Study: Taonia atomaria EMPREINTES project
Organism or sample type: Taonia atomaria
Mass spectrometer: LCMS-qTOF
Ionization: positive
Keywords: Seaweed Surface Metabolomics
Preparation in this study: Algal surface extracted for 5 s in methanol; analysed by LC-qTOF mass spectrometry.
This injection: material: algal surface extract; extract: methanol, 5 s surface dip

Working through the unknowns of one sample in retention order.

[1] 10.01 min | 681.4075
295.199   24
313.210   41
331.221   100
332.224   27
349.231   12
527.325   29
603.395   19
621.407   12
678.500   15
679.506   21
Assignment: Ion formula C42H58NaO6+; adduct and structure open. Another ion of the same compound would help confirm this. Much of the strong signal is not assigned to this ion.

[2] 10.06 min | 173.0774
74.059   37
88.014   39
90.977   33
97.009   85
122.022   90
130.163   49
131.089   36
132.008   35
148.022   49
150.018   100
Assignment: Unknown.

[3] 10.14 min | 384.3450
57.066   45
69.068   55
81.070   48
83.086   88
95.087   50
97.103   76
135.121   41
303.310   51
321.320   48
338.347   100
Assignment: Ion formula C23H46NO3+; adduct and structure open. A better scan would help confirm this. Much of the strong signal is not assigned to this ion.

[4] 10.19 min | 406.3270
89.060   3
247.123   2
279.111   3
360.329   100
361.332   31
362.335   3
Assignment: Ion formula C23H45NNaO3+; adduct and structure open. Another ion of the same compound would help confirm this. Much of the strong signal is not assigned to this ion.

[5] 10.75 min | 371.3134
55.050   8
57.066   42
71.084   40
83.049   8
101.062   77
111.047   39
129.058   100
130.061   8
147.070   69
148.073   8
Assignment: Tentative composition C22H43O4+. Another ion of the same compound would help confirm this. Much of the strong signal is not assigned to this ion.

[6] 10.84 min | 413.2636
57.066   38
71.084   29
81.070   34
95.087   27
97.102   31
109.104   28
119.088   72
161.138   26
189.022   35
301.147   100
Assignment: Tentative composition C24H38NaO4+.

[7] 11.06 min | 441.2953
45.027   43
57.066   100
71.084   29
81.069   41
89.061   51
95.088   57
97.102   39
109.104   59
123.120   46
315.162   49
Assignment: Low-mass fragments fit 97.102 C7H13+, 89.061 C4H9O2+, 81.069 C6H9+.

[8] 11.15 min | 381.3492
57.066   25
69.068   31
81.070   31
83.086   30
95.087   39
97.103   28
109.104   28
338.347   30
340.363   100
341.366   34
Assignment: Losses from the precursor: HNCO to 338.347. Low-mass fragments fit 83.086 C6H11+, 81.070 C6H9+.

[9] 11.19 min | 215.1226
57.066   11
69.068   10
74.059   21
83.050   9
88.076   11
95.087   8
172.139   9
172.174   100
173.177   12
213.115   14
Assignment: Low-mass fragments fit 95.087 C7H11+, 88.076 C4H10NO+.

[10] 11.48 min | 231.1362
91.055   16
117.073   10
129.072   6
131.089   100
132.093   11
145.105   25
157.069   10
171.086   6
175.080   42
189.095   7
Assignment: Ion formula C15H19O2+; adduct and structure open. A better scan would help confirm this. Much of the strong signal is not assigned to this ion.

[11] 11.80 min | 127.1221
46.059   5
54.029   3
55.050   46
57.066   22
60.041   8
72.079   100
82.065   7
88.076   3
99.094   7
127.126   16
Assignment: Tentative composition C7H15N2+. A better scan would help confirm this.

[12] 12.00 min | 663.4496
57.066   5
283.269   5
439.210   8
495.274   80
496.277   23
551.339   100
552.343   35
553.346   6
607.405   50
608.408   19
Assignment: Ion formula C42H64O4P+; adduct and structure open. Much of the strong signal is not assigned to this ion.

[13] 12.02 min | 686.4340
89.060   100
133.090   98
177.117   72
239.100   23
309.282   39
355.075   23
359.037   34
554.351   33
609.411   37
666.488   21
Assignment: Low-mass fragments fit 89.060 C4H9O2+.

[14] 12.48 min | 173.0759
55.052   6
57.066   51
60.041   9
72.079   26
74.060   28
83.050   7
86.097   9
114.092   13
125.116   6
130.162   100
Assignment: Low-mass fragments fit 114.092 C6H12NO+, 86.097 C5H12N+, 83.050 C5H7O+, 74.060 C3H8NO+.

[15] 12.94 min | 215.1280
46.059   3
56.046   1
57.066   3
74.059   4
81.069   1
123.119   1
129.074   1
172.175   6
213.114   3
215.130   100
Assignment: Unassigned.

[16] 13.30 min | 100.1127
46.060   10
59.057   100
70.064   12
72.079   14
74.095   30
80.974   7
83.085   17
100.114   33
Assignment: Low-mass fragments fit 83.085 C6H11+, 70.064 C4H8N+.

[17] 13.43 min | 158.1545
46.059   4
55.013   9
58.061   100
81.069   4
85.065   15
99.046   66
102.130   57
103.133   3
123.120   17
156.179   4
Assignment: Tentative composition C9H20NO+. A better scan would help confirm this.

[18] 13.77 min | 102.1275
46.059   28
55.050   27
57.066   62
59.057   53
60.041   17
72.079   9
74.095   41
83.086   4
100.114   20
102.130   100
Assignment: Low-mass fragments fit 74.095 C4H12N+.

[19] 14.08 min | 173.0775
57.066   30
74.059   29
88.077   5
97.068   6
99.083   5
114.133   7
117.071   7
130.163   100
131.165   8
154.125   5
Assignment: No confident match or formula.

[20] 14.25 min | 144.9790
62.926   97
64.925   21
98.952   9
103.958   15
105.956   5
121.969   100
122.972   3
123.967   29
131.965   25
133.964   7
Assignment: Reads as inorganic or metal-containing ion.

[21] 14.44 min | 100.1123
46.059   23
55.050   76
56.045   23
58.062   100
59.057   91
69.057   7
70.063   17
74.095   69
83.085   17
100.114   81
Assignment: Losses from the precursor: NH3 to 83.085. Low-mass fragments fit 83.085 C6H11+, 74.095 C4H12N+.

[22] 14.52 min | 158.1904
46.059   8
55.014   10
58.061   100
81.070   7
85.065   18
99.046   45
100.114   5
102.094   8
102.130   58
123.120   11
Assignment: Losses from the precursor: C4H8 to 102.130.

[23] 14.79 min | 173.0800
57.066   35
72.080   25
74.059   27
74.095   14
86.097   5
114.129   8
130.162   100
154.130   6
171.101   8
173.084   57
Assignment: Unknown.

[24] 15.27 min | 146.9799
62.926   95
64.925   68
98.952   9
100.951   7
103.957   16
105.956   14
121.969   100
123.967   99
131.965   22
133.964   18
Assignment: Reads as inorganic or metal-containing ion.

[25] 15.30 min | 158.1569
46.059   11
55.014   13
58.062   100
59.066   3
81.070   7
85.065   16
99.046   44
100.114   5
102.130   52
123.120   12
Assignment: Losses from the precursor: H2O + NH3 to 123.120.

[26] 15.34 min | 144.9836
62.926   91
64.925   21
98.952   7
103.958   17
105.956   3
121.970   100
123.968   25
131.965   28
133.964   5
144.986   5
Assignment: Reads as inorganic or metal-containing ion.

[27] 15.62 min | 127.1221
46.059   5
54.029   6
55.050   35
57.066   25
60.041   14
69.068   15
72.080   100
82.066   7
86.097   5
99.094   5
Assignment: Tentative composition C7H15N2+. A better scan would help confirm this.
Peaks: m/z 72.080 C4H10N+ loss of C3H5N; m/z 82.066 C5H8N+ loss of C2H7N; m/z 86.097 C5H12N+ loss of C2H3N

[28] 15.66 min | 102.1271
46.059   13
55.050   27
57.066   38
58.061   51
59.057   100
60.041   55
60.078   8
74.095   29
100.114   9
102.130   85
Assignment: Losses from the precursor: C2H4 to 74.095. Low-mass fragments fit 74.095 C4H12N+.

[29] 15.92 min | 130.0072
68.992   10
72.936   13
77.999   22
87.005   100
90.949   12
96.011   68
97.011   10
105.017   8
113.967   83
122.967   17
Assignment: No annotation.
